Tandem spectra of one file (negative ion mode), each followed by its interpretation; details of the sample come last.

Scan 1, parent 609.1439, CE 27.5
59.014:8[C2H3O2-] 71.014:5[C3H3O2-] 89.024:5[C3H5O3-] 101.024:5[C4H5O3-] 134.037:4 175.040:9[C10H7O3-] 193.050:7[C10H9O4-] 205.050:4[C11H9O4-] 255.029:3 284.033:4 285.040:11[C15H9O6-] 297.040:8[C16H9O6-] 298.048:60[C16H10O6-•] 309.040:29[C17H9O6-] 326.042:5 327.051:23[C17H11O7-] 330.039:4 338.044:5 339.051:9[C18H11O7-] 351.050:3[C19H11O7-] 357.061:7[C18H13O8-] 369.063:4[C19H13O8-] 429.081:6 489.103:11[C23H21O12-] 517.157:14 549.171:10 549.255:8 609.146:100[precursor]
ID: [M-H]- of C27H30O16; probably 2''-O-Galactopyranosylorientin, O=c1cc(-c2ccc(O)c(O)c2)oc2c(C3OC(CO)C(O)C(O)C3OC3OC(CO)C(O)C(O)C3O)c(O)cc(O)c12 or a near isomer. Class: Flavonoids.
Ranked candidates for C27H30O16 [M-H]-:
  2''-O-Galactopyranosylorientin, O=c1cc(-c2ccc(O)c(O)c2)oc2c(C3OC(CO)C(O)C(O)C3OC3OC(CO)C(O)C(O)C3O)c(O)cc(O)c12 (0.30)
  Meloside L, O=c1cc(-c2ccc(O)c(O)c2)oc2cc(O)c(C3OC(CO)C(O)C(O)C3OC3OC(CO)C(O)C(O)C3O)c(O)c12 (0.20)
  other (0.50)

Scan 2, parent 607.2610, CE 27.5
59.014:39[C2H3O2-] 71.014:47[C3H3O2-] 73.029:47[C3H5O2-] 83.014:9[C4H3O2-] 85.029:8[C4H5O2-] 89.024:49[C3H5O3-] 93.035:9[C6H5O-] 97.029:27[C5H5O2-] 101.024:81[C4H5O3-] 101.061:17[C5H9O2-] 113.024:20[C5H5O3-] 115.040:5[C5H7O3-] 116.929:18 119.035:17[C4H7O4-] 137.024:42[C7H5O3-] 143.035:7[C6H7O4-] 153.092:6[C9H13O2-] 161.045:100[C6H9O5-] 179.056:28[C6H11O6-] 191.108:6[C12H15O2-] 221.065:6 249.060:5 255.123:77[C13H19O5-] 263.077:15[C10H15O8-] 341.108:39[C12H21O11-] 351.130:28[C14H23O10-] 547.242:26[C25H39O13- (C2H4O2 lost)] 587.754:5
ID: Ion formula probably C27H43O15-.

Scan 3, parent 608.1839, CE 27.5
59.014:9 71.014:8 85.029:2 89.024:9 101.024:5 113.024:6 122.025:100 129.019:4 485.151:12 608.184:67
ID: Candidate ion formulas, none certain: C24H34NO17-, score 0.63; C35H31NO7P-, score 0.22. If C24H34NO17-: assigned ions: 485.151 C18H29O15-, 122.025 C6H4NO2-, 113.024 C5H5O3-, 101.024 C4H5O3-, 89.024 C3H5O3-, 71.014 C3H3O2-, 59.014 C2H3O2-.

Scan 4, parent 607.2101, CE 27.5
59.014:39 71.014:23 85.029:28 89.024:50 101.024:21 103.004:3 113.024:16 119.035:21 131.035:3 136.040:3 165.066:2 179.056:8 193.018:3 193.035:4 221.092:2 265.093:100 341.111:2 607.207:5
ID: Small ions: 113.024 C5H5O3-, 101.024 C4H5O3-, 89.024 C3H5O3-, 85.029 C4H5O2-, 71.014 C3H3O2-, 59.014 C2H3O2-. Often a marker: 113.024 (hexuronic acid or hexose fragment), 89.024 (lactate); isomers are possible.

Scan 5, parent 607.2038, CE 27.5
59.014:5[C2H3O2-] 160.053:10[C10H8O2-•] 162.019:6 163.040:3 164.048:4 175.076:32[C11H11O2-] 177.056:7[C10H9O3-] 178.063:17[C10H10O3-•] 192.079:11[C11H12O3-•] 193.087:4 239.129:5[C13H19O4-] 240.131:5 329.139:100[C19H21O5-] 359.150:24[C20H23O6-] 563.214:3
ID: Ion C29H35O14-, likely [M-H]- of C29H36O14; structure open.
Ranked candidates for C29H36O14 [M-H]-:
  COc1cc(C2OCC(Cc3ccc(OC4OC(COC(=O)CC(=O)O)C(O)C(O)C4O)c(OC)c3)C2CO)ccc1O (in silico) (0.07)
  COc1cc(CC2COC(c3ccc(OC4OC(COC(=O)CC(=O)O)C(O)C(O)C4O)c(OC)c3)C2CO)ccc1O (in silico) (0.04)
  other (0.89)

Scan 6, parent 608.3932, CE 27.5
59.014:5[C2H3O2-] 78.959:11[O3P-] 84.009:4[C3H2NO2-] 152.996:2 171.102:3 224.070:5[C7H15NO5P-] 235.853:2 291.144:2 309.280:100[C20H37O2-] 534.356:67[C27H53NO7P- (C3H6O2 lost)]
ID: A weak lead: LPC 20:1 or its isomer PC O-20:1, C28H56NO7P, [M+CH3COO]-.

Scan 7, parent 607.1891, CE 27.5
59.014:6[C2H3O2-] 60.993:4[CHO3-] 71.014:6[C3H3O2-] 87.009:2 88.988:32[C2HO4-] 89.024:7[C3H5O3-] 101.025:5[C4H5O3-] 113.025:4[C5H5O3-] 149.025:6[C8H5O3-] 162.020:2 164.048:23[C9H8O3-•] 175.040:4[C10H7O3-] 179.071:4[C10H11O3-] 190.027:19[C10H6O4-•] 193.050:5[C10H9O4-] 205.051:57[C11H9O4-] 208.038:3 221.081:5[C12H13O4-] 223.061:31[C11H11O5-] 237.077:3 265.072:11[C13H13O6-] 517.156:7[C22H29O14- (C3H6O3 lost)] 547.168:100[C23H31O15- (C2H4O2 lost)]
ID: [M+CH3COO]- of C23H32O15; probably Sibiricose A1, COc1cc(C=CC(=O)OCC2OC(OC3(CO)OC(CO)C(O)C3O)C(O)C(O)C2O)cc(OC)c1O or a near isomer. Class: Cinnamic acids and derivatives.

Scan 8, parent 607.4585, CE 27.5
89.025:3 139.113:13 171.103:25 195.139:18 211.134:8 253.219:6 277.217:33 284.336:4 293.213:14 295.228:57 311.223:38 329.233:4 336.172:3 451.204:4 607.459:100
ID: Candidate ion formulas, none certain: C36H63O7-, score 0.75. If C36H63O7-: fragments: 329.233 C18H33O5-, 311.223 C18H31O4-, 295.228 C18H31O3-, 293.213 C18H29O3-, 277.217 C18H29O2-, 211.134 C12H19O3-, 195.139 C12H19O2-, 171.103 C9H15O3-, 139.113 C9H15O-, 89.025 C3H5O3-.

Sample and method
Organism listed for the study: Oryza sativa
MS platform: Q Exactive
Study: Reference metabolome of Oryza sativa, several tissues, redundant spectra removed
